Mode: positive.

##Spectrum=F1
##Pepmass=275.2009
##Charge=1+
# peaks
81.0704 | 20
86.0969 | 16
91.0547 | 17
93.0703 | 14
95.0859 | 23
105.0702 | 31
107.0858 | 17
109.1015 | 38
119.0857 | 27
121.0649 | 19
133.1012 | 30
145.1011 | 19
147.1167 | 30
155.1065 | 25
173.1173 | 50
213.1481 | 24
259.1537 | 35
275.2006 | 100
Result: Fragments with one fitting formula: 147.1167 C11H15+, 145.1011 C11H13+, 121.0649 C8H9O+, 119.0857 C9H11+, 109.1015 C8H13+, 107.0858 C8H11+, 105.0702 C8H9+, 95.0859 C7H11+, 93.0703 C7H9+, 91.0547 C7H7+, 86.0969 C5H12N+, 81.0704 C6H9+. Often a marker: 91.0547 (benzyl or tropylium), 86.0969 (leucine or isoleucine immonium); isomers are possible. Observed at 2.9 min.

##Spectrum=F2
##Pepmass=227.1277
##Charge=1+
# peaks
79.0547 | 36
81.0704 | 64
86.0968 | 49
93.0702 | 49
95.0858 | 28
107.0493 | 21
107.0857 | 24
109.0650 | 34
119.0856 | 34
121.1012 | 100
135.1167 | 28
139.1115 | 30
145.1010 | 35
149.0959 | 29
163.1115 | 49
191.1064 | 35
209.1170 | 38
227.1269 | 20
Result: Precursor loses H2O to 209.1170, 2 H2O to 191.1064, CH2O2 + H2O to 163.1115, C6H10O4 to 81.0704. Fragments with one fitting formula: 135.1167 C10H15+, 119.0856 C9H11+, 109.0650 C7H9O+, 107.0857 C8H11+, 107.0493 C7H7O+, 95.0858 C7H11+, 93.0702 C7H9+, 86.0968 C5H12N+, 81.0704 C6H9+, 79.0547 C6H7+. Often a marker: 86.0968 (leucine or isoleucine immonium); isomers are possible. Observed at 2.9 min.

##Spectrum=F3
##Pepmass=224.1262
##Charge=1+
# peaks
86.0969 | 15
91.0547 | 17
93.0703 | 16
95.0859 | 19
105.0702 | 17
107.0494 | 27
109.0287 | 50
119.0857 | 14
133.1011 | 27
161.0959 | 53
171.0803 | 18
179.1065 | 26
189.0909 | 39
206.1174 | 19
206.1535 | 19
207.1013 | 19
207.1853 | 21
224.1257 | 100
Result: Fragments with one fitting formula: 95.0859 C7H11+, 86.0969 C5H12N+. Often a marker: 86.0969 (leucine or isoleucine immonium); isomers are possible. Observed at 2.8 min.

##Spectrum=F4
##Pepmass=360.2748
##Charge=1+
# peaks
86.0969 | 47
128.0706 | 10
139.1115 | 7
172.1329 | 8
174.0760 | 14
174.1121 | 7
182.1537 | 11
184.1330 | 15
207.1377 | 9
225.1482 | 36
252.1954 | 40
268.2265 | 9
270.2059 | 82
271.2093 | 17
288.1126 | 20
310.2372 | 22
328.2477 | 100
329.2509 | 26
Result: Fragments with one fitting formula: 128.0706 C6H10NO2+, 86.0969 C5H12N+. Often a marker: 86.0969 (leucine or isoleucine immonium); isomers are possible. Formula candidates: C19H38NO5+ 0.46. Observed at 2.6 min.

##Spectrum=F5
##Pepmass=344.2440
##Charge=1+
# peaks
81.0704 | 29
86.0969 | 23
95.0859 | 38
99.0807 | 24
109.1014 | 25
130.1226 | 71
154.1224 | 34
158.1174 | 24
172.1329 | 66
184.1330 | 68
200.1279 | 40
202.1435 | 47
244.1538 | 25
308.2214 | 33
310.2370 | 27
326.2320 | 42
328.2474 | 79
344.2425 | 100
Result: Ion formula C18H34NO5+; adduct and structure open. Estimated probability 0.98. Observed at 2.9 min.
Fragment ions: 81.0704 C6H9+; 86.0969 C5H12N+; 95.0859 C7H11+; 99.0807 C6H11O+; 109.1014 C8H13+; 130.1226 C7H16NO+; 154.1224 C9H16NO+; 158.1174 C8H16NO2+; 172.1329 C9H18NO2+; 184.1330 C10H18NO2+; 200.1279 C10H18NO3+; 202.1435 C10H20NO3+; 244.1538 C12H22NO4+; 308.2214 C18H30NO3+; 326.2320 C18H32NO4+; 344.2425 C18H34NO5+ precursor

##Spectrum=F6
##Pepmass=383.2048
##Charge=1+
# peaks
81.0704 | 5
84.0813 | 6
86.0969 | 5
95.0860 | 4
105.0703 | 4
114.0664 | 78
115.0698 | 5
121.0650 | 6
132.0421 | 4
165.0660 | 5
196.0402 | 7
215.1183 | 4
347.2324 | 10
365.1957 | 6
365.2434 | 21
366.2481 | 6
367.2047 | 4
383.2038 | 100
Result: Best ion formula, uncertain: C18H32NaO7+. The call may need more than this one scan. Observed at 2.7 min.

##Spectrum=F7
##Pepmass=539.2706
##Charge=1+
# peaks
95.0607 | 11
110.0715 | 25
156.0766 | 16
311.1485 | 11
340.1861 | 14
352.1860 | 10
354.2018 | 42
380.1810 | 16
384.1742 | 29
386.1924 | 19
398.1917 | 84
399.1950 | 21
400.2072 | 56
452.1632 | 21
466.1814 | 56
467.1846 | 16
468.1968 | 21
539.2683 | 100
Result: Fragments with one fitting formula: 156.0766 C6H10N3O2+, 110.0715 C5H8N3+, 95.0607 C5H7N2+. Often a marker: 110.0715 (histidine immonium); isomers are possible. Observed at 2.7 min.

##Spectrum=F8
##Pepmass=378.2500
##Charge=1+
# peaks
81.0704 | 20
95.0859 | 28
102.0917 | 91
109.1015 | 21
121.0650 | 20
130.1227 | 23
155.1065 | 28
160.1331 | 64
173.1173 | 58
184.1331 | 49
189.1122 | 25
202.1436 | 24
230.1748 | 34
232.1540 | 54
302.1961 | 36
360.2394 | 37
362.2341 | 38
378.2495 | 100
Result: Precursor loses H2O to 360.2394. Formula candidates: C18H36NO7+ 0.68. Under C18H36NO7+: assigned ions: 360.2394 C18H34NO6+, 302.1961 C15H28NO5+, 232.1540 C11H22NO4+, 230.1748 C12H24NO3+, 202.1436 C10H20NO3+, 189.1122 C9H17O4+, 184.1331 C10H18NO2+, 173.1173 C9H17O3+, 160.1331 C8H18NO2+, 155.1065 C9H15O2+, 130.1227 C7H16NO+, 121.0650 C8H9O+, 109.1015 C8H13+, 102.0917 C5H12NO+, 95.0859 C7H11+, 81.0704 C6H9+. Observed at 2.8 min.

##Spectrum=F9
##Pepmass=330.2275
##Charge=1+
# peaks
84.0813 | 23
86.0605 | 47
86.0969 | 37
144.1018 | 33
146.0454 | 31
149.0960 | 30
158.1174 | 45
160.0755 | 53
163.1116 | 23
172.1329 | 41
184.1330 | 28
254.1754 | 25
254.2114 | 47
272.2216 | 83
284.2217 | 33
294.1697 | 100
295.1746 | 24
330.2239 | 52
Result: Precursor loses CH2O2 to 284.2217. Fragments with one fitting formula: 86.0969 C5H12N+, 86.0605 C4H8NO+, 84.0813 C5H10N+. Often a marker: 86.0969 (leucine or isoleucine immonium), 84.0813 (lysine or pipecolate immonium); isomers are possible. Observed at 2.7 min.

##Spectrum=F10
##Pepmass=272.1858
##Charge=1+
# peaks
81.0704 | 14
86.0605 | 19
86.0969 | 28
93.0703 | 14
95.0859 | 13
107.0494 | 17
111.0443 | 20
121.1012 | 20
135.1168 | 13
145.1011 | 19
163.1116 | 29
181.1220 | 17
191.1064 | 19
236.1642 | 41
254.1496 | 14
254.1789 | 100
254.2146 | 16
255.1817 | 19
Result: Best ion formula, uncertain: C14H26NO4+. Estimated probability 0.84. Observed at 2.9 min.
Fragment ions: 81.0704 C6H9+; 86.0605 C4H8NO+; 86.0969 C5H12N+; 93.0703 C7H9+; 95.0859 C7H11+; 107.0494 C7H7O+; 111.0443 C6H7O2+; 135.1168 C10H15+; 145.1011 C11H13+; 163.1116 C11H15O+; 181.1220 C11H17O2+; 191.1064 C12H15O2+; 236.1642 C14H22NO2+

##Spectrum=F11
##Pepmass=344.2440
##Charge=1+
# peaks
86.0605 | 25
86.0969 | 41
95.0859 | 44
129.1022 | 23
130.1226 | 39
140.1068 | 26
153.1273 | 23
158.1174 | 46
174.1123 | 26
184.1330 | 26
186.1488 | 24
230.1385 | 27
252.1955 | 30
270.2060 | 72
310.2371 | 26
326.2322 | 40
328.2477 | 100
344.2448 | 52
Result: Best ion formula, uncertain: C18H34NO5+. Estimated probability 0.63. Observed at 2.6 min.
Fragment ions: 86.0605 C4H8NO+; 86.0969 C5H12N+; 95.0859 C7H11+; 130.1226 C7H16NO+; 140.1068 C8H14NO+; 153.1273 C10H17O+; 158.1174 C8H16NO2+; 174.1123 C8H16NO3+; 184.1330 C10H18NO2+; 186.1488 C10H20NO2+; 230.1385 C11H20NO4+; 252.1955 C15H26NO2+; 270.2060 C15H28NO3+; 326.2322 C18H32NO4+; 344.2448 C18H34NO5+ precursor

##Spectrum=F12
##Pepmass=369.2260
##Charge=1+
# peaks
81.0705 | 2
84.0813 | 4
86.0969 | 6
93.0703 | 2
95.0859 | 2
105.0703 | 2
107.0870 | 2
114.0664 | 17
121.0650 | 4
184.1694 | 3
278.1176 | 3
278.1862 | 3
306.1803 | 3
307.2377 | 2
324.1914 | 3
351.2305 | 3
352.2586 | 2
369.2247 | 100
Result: Fragments with one fitting formula: 121.0650 C8H9O+, 114.0664 C4H8N3O+, 105.0703 C8H9+, 95.0859 C7H11+, 93.0703 C7H9+, 86.0969 C5H12N+, 84.0813 C5H10N+, 81.0705 C6H9+. Often a marker: 86.0969 (leucine or isoleucine immonium), 84.0813 (lysine or pipecolate immonium); isomers are possible. Observed at 2.8 min.

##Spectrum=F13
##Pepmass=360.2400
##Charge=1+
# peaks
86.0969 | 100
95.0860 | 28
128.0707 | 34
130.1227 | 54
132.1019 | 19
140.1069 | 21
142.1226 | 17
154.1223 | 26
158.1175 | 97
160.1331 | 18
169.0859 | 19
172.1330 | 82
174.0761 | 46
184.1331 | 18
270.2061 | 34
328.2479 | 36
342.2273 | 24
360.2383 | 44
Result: Fragments with one fitting formula: 142.1226 C8H16NO+, 132.1019 C6H14NO2+, 130.1227 C7H16NO+, 128.0707 C6H10NO2+, 95.0860 C7H11+, 86.0969 C5H12N+. Often a marker: 86.0969 (leucine or isoleucine immonium); isomers are possible. Observed at 2.7 min.

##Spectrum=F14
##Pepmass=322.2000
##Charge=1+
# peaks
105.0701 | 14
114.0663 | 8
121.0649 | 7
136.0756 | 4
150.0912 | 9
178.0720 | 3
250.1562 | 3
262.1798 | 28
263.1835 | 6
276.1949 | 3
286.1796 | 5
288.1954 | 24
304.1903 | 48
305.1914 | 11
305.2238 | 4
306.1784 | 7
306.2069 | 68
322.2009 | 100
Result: Best ion formula, uncertain: C18H28NO4+. Observed at 2.7 min.

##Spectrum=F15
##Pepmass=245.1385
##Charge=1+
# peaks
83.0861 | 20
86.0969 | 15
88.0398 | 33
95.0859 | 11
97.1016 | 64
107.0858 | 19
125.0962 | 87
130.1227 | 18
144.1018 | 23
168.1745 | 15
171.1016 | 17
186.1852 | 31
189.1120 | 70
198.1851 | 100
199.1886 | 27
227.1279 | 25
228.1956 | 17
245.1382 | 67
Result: Precursor loses H2O to 227.1279, C6H10O5 to 83.0861. Fragments with one fitting formula: 107.0858 C8H11+, 97.1016 C7H13+, 95.0859 C7H11+, 86.0969 C5H12N+, 83.0861 C6H11+. Observed at 2.7 min.

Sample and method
Study organism: Homo sapiens
Acquired on: Q Exactive
Preparation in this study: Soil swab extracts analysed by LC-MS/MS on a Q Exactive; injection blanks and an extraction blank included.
This injection: treatment: corpse decomposition; health: post rupture; time: 14 days since placement; material: soil beneath corpse left hip; setting: pine forest
Title: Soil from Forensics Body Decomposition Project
